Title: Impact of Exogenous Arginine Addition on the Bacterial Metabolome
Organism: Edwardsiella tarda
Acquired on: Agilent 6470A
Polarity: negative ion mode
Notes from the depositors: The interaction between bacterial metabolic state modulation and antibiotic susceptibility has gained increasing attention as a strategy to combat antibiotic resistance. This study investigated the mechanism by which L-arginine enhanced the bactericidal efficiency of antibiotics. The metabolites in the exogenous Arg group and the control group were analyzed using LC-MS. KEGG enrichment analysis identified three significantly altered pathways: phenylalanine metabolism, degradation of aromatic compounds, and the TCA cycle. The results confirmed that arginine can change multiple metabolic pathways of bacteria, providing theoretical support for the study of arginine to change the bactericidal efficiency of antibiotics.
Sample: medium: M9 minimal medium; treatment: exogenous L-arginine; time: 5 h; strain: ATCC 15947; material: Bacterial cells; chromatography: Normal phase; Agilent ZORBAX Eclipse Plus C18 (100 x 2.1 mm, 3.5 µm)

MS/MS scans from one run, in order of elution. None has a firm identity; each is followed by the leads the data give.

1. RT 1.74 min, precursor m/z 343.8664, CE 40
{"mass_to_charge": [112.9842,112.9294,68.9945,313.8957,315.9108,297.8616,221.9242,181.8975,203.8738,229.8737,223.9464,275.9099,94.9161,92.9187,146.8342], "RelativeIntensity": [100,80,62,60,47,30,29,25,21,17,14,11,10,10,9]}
Likely inorganic or metal-containing ion. Estimated probability 0.80. The spectrum may be mixed.

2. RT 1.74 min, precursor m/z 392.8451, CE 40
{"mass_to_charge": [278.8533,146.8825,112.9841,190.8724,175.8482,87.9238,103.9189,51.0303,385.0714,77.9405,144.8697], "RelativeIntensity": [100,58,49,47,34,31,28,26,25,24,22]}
Likely inorganic or metal-containing ion. Estimated probability 0.80.

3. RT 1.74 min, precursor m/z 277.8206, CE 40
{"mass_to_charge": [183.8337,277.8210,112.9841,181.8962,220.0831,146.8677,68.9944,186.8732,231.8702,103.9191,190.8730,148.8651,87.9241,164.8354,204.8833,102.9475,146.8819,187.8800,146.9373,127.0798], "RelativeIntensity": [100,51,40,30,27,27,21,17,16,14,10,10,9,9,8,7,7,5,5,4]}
Likely inorganic or metal-containing ion. Estimated probability 0.80.

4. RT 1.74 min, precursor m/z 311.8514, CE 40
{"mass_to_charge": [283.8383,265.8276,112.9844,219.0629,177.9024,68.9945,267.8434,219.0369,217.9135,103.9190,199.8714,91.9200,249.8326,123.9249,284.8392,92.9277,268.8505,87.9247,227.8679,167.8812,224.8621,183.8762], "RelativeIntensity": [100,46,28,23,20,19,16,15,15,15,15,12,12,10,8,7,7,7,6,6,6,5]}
Likely inorganic or metal-containing ion. Estimated probability 0.80. The spectrum may be mixed.

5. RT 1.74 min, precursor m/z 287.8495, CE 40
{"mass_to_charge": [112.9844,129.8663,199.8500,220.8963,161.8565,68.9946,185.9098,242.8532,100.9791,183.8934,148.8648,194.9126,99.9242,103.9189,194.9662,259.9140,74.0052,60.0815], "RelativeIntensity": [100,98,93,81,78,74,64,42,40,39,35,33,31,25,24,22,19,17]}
Likely inorganic or metal-containing ion. Estimated probability 0.80.

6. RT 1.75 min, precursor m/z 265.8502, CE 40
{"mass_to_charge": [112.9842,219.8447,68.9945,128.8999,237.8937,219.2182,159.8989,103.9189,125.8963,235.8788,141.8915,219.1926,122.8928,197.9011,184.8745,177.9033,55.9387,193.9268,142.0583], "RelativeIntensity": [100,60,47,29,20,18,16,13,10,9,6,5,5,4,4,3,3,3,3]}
Likely inorganic or metal-containing ion. Estimated probability 0.80. The spectrum may be mixed.

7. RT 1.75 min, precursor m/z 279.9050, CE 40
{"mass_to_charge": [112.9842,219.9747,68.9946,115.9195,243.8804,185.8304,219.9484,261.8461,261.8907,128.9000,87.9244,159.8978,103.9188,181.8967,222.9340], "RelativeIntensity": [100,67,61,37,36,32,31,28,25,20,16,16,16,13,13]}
Likely inorganic or metal-containing ion. Estimated probability 0.80.

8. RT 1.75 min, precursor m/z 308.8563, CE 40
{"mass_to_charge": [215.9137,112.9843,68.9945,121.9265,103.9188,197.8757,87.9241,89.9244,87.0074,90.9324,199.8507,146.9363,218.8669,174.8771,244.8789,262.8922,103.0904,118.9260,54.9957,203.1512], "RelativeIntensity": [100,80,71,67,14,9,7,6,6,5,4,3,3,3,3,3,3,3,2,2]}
Likely inorganic or metal-containing ion. Estimated probability 0.65.
